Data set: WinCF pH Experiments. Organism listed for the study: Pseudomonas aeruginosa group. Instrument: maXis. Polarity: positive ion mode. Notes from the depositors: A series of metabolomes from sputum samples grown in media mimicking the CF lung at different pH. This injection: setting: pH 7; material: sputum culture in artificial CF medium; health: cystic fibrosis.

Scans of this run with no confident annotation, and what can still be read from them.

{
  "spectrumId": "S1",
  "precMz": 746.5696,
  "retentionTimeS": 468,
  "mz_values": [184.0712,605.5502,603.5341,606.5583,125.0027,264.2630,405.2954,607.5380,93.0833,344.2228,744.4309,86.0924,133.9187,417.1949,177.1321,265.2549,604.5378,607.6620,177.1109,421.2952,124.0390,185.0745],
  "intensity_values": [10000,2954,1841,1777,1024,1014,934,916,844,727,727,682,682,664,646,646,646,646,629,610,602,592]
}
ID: Composition C41H81NO8P+; not identified further.

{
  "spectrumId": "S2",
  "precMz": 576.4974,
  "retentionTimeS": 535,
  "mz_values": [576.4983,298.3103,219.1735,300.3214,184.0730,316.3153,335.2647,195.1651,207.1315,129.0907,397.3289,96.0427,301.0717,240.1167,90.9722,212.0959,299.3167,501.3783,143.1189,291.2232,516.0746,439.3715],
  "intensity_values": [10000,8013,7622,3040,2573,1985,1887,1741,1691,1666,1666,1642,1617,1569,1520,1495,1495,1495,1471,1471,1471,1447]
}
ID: Not annotated.

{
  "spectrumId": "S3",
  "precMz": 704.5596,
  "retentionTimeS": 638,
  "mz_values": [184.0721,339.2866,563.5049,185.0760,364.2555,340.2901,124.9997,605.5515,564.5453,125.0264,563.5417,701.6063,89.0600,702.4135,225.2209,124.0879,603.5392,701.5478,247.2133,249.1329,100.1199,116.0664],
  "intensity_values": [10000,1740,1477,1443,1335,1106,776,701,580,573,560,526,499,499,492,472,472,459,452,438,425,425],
  "assignment": ["","","C36H67O4+ loss of C3H12NO3P","","","","C2H6O4P+","C39H73O4+ loss of H6NO3P","","","C37H71O3+ loss of C2H8NO4P","","","","C15H29O+","","","","","","",""]
}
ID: Best ion formula, uncertain: C39H79NO7P+. Likely class: Glycerophospholipids. (p = 0.80)

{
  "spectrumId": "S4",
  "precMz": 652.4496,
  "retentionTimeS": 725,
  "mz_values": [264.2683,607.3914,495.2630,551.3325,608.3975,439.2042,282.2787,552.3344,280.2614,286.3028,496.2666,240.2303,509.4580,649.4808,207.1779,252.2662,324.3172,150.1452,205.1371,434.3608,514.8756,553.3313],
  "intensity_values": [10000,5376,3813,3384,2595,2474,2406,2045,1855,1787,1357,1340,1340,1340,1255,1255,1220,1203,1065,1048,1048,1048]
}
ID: Losses from the precursor: C2H7N to 607.3914.

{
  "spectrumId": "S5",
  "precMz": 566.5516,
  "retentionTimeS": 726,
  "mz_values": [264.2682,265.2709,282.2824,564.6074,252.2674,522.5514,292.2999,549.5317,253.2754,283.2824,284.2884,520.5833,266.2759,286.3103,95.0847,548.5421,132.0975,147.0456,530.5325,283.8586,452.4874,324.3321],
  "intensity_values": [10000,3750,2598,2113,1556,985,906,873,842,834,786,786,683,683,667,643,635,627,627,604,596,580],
  "assignment": ["C18H34N+","","","","C17H34N+","","C20H38N+","","","","","","","C18H40NO+","C7H11+","C36H70NO2+ loss of H2O","","","","","",""]
}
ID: C36H72NO3+; most likely C36H71NO3 as [M+H]+. No structure assigned. (p = 0.76)
